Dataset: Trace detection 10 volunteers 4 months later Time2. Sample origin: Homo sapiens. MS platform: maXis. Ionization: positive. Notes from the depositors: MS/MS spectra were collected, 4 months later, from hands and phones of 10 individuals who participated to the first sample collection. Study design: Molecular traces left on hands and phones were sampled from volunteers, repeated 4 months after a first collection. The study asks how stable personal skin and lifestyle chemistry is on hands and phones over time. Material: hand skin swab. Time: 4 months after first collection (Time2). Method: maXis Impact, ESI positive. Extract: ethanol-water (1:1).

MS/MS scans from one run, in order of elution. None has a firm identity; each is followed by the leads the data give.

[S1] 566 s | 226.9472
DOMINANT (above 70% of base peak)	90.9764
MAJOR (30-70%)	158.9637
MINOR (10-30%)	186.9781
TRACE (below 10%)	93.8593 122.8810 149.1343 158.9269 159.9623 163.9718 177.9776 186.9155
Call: Likely inorganic or metal-containing ion. A better scan would help confirm this. Confidence 0.73.

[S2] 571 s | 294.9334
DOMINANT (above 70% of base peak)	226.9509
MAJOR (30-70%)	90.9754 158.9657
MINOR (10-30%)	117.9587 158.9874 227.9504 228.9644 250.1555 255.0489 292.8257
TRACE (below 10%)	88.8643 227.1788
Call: Likely inorganic or metal-containing ion. Confidence 0.80.

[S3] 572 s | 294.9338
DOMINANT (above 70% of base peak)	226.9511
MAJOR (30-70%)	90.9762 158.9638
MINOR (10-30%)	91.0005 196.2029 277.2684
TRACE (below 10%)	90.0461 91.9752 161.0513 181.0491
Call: Likely inorganic or metal-containing ion. Confidence 0.80.

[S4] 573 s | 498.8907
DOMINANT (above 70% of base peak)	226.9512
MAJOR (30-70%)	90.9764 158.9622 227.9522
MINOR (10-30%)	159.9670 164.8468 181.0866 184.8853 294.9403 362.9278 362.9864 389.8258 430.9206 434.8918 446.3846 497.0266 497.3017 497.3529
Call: Likely inorganic or metal-containing ion. A better scan would help confirm this. Confidence 0.68.

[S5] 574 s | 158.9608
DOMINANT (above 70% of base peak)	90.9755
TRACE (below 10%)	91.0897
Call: Likely inorganic or metal-containing ion. Confidence 0.80.

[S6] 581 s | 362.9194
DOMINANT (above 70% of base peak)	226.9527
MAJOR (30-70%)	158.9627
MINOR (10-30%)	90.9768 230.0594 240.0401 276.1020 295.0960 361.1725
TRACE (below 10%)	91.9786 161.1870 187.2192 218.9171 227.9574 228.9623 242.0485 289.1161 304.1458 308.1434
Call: Likely inorganic or metal-containing ion. A better scan would help confirm this. Confidence 0.77.

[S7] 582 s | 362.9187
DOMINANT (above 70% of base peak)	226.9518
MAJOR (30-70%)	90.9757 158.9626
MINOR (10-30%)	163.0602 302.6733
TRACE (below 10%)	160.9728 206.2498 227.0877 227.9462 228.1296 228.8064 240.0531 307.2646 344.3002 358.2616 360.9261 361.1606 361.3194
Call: Likely inorganic or metal-containing ion. Confidence 0.80.

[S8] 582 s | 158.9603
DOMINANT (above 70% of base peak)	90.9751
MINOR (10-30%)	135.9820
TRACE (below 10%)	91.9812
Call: Likely inorganic or metal-containing ion. A better scan would help confirm this. Confidence 0.61.

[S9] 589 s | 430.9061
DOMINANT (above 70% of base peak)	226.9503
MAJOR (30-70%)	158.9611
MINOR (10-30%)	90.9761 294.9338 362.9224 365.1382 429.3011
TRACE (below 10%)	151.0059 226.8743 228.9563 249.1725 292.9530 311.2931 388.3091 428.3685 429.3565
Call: Likely inorganic or metal-containing ion. Confidence 0.80.

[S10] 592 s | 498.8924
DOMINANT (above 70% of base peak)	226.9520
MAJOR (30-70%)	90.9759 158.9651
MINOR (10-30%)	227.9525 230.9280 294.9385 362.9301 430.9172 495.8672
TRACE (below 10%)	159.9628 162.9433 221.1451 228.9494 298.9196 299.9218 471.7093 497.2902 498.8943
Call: Likely inorganic or metal-containing ion. Confidence 0.80.

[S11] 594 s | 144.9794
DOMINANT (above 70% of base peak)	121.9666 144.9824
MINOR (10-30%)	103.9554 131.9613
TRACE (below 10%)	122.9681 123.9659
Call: Likely inorganic or metal-containing ion. Confidence 0.80.

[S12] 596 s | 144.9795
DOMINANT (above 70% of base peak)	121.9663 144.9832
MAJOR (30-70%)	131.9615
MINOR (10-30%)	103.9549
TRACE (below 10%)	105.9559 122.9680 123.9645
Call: Likely inorganic or metal-containing ion. Confidence 0.80.

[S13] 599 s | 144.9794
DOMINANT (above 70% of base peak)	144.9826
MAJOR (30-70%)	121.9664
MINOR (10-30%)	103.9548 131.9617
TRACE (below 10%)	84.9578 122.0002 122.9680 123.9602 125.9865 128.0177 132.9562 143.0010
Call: Likely inorganic or metal-containing ion. Confidence 0.80.

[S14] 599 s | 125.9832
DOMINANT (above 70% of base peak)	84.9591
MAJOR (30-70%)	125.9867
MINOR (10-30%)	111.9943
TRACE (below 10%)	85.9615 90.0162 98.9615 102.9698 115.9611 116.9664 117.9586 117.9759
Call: Likely inorganic or metal-containing ion. Confidence 0.80.
